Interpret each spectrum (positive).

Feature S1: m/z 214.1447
strong (>30%): 114.0563 [C5H8NO2+ (loss of C6H12O)] 196.1272 214.1455 [C11H20NO3+ (precursor)]
medium (5-30%): 86.0993 125.9854 134.1000 135.0943 143.9987 167.1222 168.1370 180.0692 185.1089 188.0439 191.0019 195.0960 195.1167
weak (<5%): 89.0594 90.0603 115.0524 163.0297 178.1046 179.1177 191.1515 197.1215 210.9222
What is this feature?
Likely formula C11H19NO3 ([M+H]+, ion C11H20NO3+). A better scan would help confirm this. tR 1.3 min.

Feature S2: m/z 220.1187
strong (>30%): 90.0559 [C3H8NO2+ (loss of C6H10O3)] 220.1183 [C9H18NO5+ (precursor)]
medium (5-30%): 116.0352 [C4H6NO3+ (piece *C(=O)NCCC(=O)O)] 124.0770 [C7H10NO+ (loss of C2H8O4)] 184.0953 202.1075 [C9H16NO4+ (loss of H2O)]
weak (<5%): 85.0655 91.0618 95.0519 98.0233 [C4H4NO2+ (loss of C5H14O3)] 103.0748 112.9965 113.0624 118.0410 126.0476 134.0463 [C4H8NO4+ (loss of C5H10O)] 142.0915 148.0969 156.1020 [C8H14NO2+ (loss of CH2O2 + H2O)] 157.0423 160.0926 185.1030 190.9500 196.0422 201.0790 203.1132 204.0874 217.0983
Which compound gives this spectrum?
Likely pantothenic acid, CC(C)(CO)C(O)C(=O)NCCC(=O)O (C9H17NO5, [M+H]+). A better scan would help confirm this. tR 1.2 min.
Ranked candidates for C9H17NO5 [M+H]+: pantothenic acid, CC(C)(CO)C(O)C(=O)NCCC(=O)O 87% | none of these 13%

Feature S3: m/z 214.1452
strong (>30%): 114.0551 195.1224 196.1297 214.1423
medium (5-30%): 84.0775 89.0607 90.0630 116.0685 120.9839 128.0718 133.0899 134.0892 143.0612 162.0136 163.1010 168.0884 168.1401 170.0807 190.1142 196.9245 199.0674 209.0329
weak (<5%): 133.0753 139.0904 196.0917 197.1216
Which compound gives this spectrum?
Low-mass fragments fit 128.0718 C6H10NO2+, 114.0551 C5H8NO2+, 89.0607 C4H9O2+. No formula scored well. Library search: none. tR 1.3 min.

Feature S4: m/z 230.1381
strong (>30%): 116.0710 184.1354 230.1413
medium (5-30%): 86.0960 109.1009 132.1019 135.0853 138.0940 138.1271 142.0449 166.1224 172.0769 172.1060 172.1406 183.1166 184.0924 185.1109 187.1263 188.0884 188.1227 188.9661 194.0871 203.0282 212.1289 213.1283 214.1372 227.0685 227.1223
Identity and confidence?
Precursor loses H2O to 212.1289, CH2O2 + H2O to 166.1224. Low-mass fragments fit 116.0710 C5H10NO2+, 86.0960 C5H12N+. No formula scored well. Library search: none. tR 1.9 min.

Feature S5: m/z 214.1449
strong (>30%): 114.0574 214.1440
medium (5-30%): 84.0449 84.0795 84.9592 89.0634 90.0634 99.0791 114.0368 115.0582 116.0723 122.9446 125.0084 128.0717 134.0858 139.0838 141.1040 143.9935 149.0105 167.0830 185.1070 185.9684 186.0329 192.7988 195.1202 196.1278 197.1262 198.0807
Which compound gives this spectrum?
Best ion formula, uncertain: C11H20NO3+. A better scan would help confirm this. Much of the strong signal is not assigned to this ion. tR 1.3 min.

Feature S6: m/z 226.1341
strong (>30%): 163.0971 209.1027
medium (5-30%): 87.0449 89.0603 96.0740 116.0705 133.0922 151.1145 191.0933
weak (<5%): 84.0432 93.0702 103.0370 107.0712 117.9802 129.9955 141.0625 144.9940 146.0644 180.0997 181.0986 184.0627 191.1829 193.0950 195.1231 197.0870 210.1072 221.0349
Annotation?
Low-mass fragments fit 89.0603 C4H9O2+. No formula scored well. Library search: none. tR 1.4 min.

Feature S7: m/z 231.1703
strong (>30%): 86.0973 [C5H12N+ (loss of C6H11NO3)] 184.0984 231.1717 [C11H23N2O3+ (precursor)]
medium (5-30%): 142.0637 158.0836 166.1243 [C10H16NO+ (loss of CH7NO2)] 170.0771 172.0951 184.1299 186.1698 188.0798 188.1293 [C9H18NO3+ (loss of C2H5N)] 194.1218 201.1392 212.0951 213.0761
weak (<5%): 84.9608 126.0943 132.1045 137.0815 138.0959 143.0140 168.1343 171.1071 189.0216 213.1656 214.0979
Annotation?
Likely formula C11H22N2O3 ([M+H]+, ion C11H23N2O3+). A better scan would help confirm this. tR 1.8 min.
Ranked candidates for C11H22N2O3 [M+H]+: CCCCNCC(=O)NC(C(=O)O)C(C)C 30% | H-Ile-Val-OH, CCC(C)C(N)C(=O)NC(C(=O)O)C(C)C 3% | Valylleucine, CC(C)CC(NC(=O)C(N)C(C)C)C(=O)O 3% | none of these 64%

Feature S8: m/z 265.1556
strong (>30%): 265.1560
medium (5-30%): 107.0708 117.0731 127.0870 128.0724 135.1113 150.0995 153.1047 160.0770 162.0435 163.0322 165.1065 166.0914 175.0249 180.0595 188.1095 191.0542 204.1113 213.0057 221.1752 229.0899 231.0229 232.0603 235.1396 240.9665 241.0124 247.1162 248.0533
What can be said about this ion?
Best ion formula, uncertain: C14H21N2O3+. A better scan would help confirm this. tR 1.9 min.

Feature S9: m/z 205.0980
strong (>30%): 188.0713 [C11H10NO2+ (loss of NH3)]
medium (5-30%): 118.0674 132.0825 144.0805 [C10H10N+ (loss of CH3NO2)] 146.0610 [C9H8NO+ (loss of C2H5NO)] 159.0919 [C10H11N2+ tryptophan immonium] 189.0717 205.0992 [C11H13N2O2+ (precursor)]
weak (<5%): 84.0833 112.0370 113.0913 122.0725 142.0683 145.0748 147.0554 159.9684 160.0990 170.0561 187.9523 188.0027 188.0305
What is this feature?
Likely Tryptophan, NC(Cc1c[nH]c2ccccc12)C(=O)O (C11H12N2O2, [M+H]+). Class: Indoles and derivatives. A better scan would help confirm this. tR 1.8 min.
Ranked candidates for C11H12N2O2 [M+H]+: Tryptophan, NC(Cc1c[nH]c2ccccc12)C(=O)O 87% | none of these 13%

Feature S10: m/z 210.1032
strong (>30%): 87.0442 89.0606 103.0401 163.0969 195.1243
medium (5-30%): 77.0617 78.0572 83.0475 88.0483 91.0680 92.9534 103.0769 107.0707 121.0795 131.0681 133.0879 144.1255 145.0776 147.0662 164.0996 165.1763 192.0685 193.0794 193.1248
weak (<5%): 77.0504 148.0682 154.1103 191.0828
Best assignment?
Low-mass fragments fit 89.0606 C4H9O2+. No formula scored well. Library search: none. tR 1.3 min.

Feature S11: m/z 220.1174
strong (>30%): 90.0554 [C3H8NO2+ (loss of C6H10O3)] 220.1185 [C9H18NO5+ (precursor)]
medium (5-30%): 98.0225 103.0760 [C5H11O2+ (piece *C(O)C(C)(C)CO)] 124.0768 [C7H10NO+ (loss of C2H8O4)] 184.0956 202.1085 [C9H16NO4+ (loss of H2O)]
weak (<5%): 81.0708 84.9498 87.0448 [C4H7O2+ (loss of C5H11NO3)] 91.0517 99.0270 113.0585 135.0448 [C8H7O2+ (loss of CH11NO3)] 142.0850 149.1372 156.0744 170.0768 173.0813 [C8H13O4+ (loss of CH5NO)] 174.1123 [C8H16NO3+ (loss of CH2O2)] 178.9290 185.0948 202.0458 203.1180
Annotation?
Likely pantothenic acid, CC(C)(CO)C(O)C(=O)NCCC(=O)O (C9H17NO5, [M+H]+). tR 1.2 min.
Ranked candidates for C9H17NO5 [M+H]+: pantothenic acid, CC(C)(CO)C(O)C(=O)NCCC(=O)O 81% | none of these 19%

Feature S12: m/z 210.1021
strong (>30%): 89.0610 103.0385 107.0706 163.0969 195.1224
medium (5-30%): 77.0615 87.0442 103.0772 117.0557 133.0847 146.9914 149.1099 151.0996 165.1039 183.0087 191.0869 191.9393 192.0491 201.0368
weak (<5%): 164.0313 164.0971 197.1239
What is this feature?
Low-mass fragments fit 87.0442 C4H7O2+. No formula scored well. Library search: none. tR 1.3 min.

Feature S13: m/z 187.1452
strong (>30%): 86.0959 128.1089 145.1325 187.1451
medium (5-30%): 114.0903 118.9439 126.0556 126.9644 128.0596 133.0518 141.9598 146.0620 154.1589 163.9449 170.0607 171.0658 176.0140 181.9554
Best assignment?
Best ion formula, uncertain: C9H19N2O2+. A better scan would help confirm this. tR 1.8 min.

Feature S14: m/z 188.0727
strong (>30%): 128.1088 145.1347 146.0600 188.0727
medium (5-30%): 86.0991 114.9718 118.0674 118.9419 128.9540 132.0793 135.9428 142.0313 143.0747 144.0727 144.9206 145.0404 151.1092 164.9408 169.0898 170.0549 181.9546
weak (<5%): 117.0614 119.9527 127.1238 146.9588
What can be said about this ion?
Precursor loses C2H6O to 142.0313. No formula scored well. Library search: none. tR 1.8 min.

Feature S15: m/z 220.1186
strong (>30%): 90.0553 [C3H8NO2+ (loss of C6H10O3)] 220.1182 [C9H18NO5+ (precursor)]
medium (5-30%): 116.0351 [C4H6NO3+ (piece *C(=O)NCCC(=O)O)] 124.0763 [C7H10NO+ (loss of C2H8O4)] 184.0966 [C9H14NO3+ (loss of 2 H2O)] 202.1073 [C9H16NO4+ (loss of H2O)] 203.1121
weak (<5%): 84.9234 85.0607 91.0607 98.0232 [C4H4NO2+ (loss of C5H14O3)] 100.0413 113.0626 130.0485 142.0875 [C7H12NO2+ (loss of C2H6O3)] 143.0021 146.0568 153.1390 156.1025 [C8H14NO2+ (loss of CH2O2 + H2O)] 160.0949 166.0879 [C9H12NO2+ (loss of 3 H2O)] 174.1117 179.0428 198.1101 203.0786 204.0706 204.1168 218.1079
Best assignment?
Likely pantothenic acid, CC(C)(CO)C(O)C(=O)NCCC(=O)O (C9H17NO5, [M+H]+). tR 1.2 min.
Ranked candidates for C9H17NO5 [M+H]+: pantothenic acid, CC(C)(CO)C(O)C(=O)NCCC(=O)O 81% | none of these 19%

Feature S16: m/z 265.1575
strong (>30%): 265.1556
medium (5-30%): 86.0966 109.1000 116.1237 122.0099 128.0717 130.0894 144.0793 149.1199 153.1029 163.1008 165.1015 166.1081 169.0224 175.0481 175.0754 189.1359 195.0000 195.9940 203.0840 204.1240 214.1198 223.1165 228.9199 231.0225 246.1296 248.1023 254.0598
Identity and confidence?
Low-mass fragments fit 128.0717 C6H10NO2+, 86.0966 C5H12N+. No formula scored well. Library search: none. tR 1.9 min.

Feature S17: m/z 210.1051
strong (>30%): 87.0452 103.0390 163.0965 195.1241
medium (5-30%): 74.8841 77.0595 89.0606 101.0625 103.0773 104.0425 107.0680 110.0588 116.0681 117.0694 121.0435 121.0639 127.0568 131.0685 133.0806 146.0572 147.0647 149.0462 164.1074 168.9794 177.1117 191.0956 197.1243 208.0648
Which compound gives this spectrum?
No formula scored well. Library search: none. tR 1.2 min.

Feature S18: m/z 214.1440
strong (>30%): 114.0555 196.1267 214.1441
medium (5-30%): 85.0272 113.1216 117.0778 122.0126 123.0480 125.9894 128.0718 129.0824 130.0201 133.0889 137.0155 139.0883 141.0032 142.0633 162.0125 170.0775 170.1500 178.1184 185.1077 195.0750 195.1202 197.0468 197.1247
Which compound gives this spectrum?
Likely formula C11H19NO3 ([M+H]+, ion C11H20NO3+). tR 1.3 min.

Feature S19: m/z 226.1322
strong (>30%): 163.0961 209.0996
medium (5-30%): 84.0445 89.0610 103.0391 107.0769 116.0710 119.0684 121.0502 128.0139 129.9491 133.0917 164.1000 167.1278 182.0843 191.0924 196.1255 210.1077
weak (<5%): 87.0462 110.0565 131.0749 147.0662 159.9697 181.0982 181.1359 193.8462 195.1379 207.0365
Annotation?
No formula scored well. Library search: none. tR 1.3 min.

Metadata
Organism: Homo sapiens
MS platform: maXis
Preparation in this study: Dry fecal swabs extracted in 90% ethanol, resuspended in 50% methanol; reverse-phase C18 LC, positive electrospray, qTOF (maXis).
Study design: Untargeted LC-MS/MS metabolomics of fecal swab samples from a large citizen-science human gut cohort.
Material: feces
Clinical group: healthy
Extract: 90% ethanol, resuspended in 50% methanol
Project: AmericanGut3K dataset
Accession: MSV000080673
